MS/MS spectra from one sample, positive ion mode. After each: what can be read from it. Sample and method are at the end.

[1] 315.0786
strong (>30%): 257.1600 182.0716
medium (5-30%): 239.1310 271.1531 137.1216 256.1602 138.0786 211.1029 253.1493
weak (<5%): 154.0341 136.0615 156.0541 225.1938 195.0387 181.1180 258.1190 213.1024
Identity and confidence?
Ion formula probably C10H16N2NaO8+. A better scan would help confirm this. Some main peaks are unassigned, so the spectrum may be mixed. Retention time: 2.3 min.

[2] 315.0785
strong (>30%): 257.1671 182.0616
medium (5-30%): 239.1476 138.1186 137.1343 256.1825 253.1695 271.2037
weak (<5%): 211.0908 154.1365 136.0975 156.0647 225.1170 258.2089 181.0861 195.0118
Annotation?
Ion formula probably C10H16N2NaO8+. A better scan would help confirm this. Some main peaks are unassigned, so the spectrum may be mixed. Retention time: 2.3 min.

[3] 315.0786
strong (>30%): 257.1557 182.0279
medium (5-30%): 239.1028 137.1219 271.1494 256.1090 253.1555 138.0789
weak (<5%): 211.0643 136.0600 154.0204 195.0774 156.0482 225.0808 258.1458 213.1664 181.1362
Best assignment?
The ion is C10H16N2NaO8+. A better scan would help confirm this. Some main peaks are unassigned, so the spectrum may be mixed. Retention time: 2.3 min.

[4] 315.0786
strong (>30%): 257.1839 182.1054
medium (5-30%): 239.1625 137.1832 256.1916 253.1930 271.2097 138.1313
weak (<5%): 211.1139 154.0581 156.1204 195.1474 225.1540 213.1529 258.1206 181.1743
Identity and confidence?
Ion formula probably C10H16N2NaO8+. A better scan would help confirm this. Some main peaks are unassigned, so the spectrum may be mixed. Retention time: 2.3 min.

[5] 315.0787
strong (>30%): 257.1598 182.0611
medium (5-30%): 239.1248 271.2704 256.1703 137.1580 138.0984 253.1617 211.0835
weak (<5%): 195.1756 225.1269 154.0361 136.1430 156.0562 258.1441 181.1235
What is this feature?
Ion formula probably C10H16N2NaO8+. A better scan would help confirm this. Some main peaks are unassigned, so the spectrum may be mixed. Retention time: 2.3 min.

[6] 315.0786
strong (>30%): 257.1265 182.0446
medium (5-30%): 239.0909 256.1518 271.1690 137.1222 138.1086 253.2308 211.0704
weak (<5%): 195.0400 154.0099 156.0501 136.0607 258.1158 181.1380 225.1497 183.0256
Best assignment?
Ion formula probably C10H16N2NaO8+. A better scan would help confirm this. Some main peaks are unassigned, so the spectrum may be mixed. Retention time: 2.3 min.

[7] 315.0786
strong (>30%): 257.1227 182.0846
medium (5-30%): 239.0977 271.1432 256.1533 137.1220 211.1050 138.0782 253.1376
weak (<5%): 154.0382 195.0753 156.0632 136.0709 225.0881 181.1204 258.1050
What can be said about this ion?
Ion formula probably C10H16N2NaO8+. A better scan would help confirm this. Some main peaks are unassigned, so the spectrum may be mixed. Retention time: 2.3 min.

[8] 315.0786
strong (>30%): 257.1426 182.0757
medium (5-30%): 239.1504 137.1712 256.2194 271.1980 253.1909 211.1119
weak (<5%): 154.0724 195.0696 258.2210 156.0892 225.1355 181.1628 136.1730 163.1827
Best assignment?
Ion formula probably C10H16N2NaO8+. A better scan would help confirm this. Some main peaks are unassigned, so the spectrum may be mixed. Retention time: 2.4 min.

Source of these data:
MS platform: LTQ Orbitrap Velos (Thermo Scientific)
Run type: pooled QC
Data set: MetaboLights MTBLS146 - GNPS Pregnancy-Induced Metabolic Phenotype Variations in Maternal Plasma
Keywords: Homo sapiens
